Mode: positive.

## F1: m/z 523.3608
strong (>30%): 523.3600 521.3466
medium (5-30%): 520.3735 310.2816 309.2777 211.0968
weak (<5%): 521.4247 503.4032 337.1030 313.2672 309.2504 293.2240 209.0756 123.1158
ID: Ion formula probably C30H51O7+. This scan alone may not settle the call. tR 459 s.

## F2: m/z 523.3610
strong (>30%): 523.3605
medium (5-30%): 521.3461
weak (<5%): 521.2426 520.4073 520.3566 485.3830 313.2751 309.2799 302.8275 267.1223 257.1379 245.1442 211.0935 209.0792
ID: Ion formula probably C30H51O7+. This scan alone may not settle the call. tR 460 s.

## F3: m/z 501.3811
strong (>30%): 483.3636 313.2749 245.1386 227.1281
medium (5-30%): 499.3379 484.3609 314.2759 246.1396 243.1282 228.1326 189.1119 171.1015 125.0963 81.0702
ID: Ion formula probably C28H53O7+. Another ion of the same compound would help confirm this. tR 460 s.

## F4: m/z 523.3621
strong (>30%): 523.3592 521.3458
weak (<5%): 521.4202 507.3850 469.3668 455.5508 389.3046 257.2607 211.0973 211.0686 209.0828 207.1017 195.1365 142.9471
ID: Ion formula probably C30H51O7+. This scan alone may not settle the call. tR 461 s.

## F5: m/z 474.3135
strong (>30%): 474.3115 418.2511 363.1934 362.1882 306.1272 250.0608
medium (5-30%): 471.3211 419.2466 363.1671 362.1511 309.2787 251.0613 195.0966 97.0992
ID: Precursor loses C4H8 to 418.2511. tR 461 s.

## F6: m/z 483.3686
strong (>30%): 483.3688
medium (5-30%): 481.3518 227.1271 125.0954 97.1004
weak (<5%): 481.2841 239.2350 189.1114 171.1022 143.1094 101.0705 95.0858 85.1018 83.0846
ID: Low-mass fragments fit 101.0705 C4H9N2O+, 97.1004 C7H13+, 95.0858 C7H11+, 83.0846 C6H11+. tR 462 s.

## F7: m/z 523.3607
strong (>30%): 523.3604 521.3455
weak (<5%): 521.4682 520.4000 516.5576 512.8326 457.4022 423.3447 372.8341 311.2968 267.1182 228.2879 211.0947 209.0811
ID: Ion formula probably C30H51O7+. This scan alone may not settle the call. tR 462 s.

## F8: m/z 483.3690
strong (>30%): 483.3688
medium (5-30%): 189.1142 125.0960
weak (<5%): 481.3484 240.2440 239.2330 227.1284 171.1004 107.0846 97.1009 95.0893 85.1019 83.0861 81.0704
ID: Low-mass fragments fit 125.0960 C8H13O+, 107.0846 C8H11+, 97.1009 C7H13+, 83.0861 C6H11+, 81.0704 C6H9+. Candidate ion formulas, none certain: C29H47N4O2+ (62% of fragment height). tR 463 s.

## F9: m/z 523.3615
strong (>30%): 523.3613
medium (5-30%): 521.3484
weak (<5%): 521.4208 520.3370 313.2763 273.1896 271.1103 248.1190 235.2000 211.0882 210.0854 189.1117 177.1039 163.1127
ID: Ion formula probably C30H51O7+. This scan alone may not settle the call. tR 463 s.

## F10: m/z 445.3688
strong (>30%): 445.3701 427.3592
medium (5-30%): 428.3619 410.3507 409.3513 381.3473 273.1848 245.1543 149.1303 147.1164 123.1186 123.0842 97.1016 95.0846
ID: Low-mass fragments fit 147.1164 C11H15+, 97.1016 C7H13+, 95.0846 C7H11+. tR 463 s.

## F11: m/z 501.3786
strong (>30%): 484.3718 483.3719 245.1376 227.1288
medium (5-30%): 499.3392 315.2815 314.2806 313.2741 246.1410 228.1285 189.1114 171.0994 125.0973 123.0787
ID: Ion formula C28H53O7+; adduct and structure open. Another ion of the same compound would help confirm this. tR 463 s.

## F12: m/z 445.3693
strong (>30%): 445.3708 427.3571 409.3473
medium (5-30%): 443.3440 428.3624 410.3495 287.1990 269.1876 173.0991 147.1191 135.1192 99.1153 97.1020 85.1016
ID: Precursor loses H2O to 427.3571, 2 H2O to 409.3473. Low-mass fragments fit 85.1016 C6H13+. tR 464 s.

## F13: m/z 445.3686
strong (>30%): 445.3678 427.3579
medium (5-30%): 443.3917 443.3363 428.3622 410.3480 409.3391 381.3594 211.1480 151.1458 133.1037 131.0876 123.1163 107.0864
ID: Ion formula probably C29H49O3+. tR 465 s.

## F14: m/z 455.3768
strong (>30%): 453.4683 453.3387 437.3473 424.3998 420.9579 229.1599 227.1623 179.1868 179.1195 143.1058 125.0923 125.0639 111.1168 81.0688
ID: Low-mass fragments fit 111.1168 C8H15+. tR 465 s.

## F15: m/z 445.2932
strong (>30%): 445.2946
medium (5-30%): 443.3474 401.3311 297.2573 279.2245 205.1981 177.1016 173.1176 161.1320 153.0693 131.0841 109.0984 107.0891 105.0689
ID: Low-mass fragments fit 173.1176 C9H17O3+, 161.1320 C12H17+, 105.0689 C8H9+. tR 468 s.

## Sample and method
Species: Homo sapiens
Instrument: maXis
Preparation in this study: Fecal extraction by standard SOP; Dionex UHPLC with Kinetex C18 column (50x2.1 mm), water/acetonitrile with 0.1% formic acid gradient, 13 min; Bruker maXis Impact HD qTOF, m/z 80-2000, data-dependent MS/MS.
This injection: material: feces
Data set: Danone fermentation study
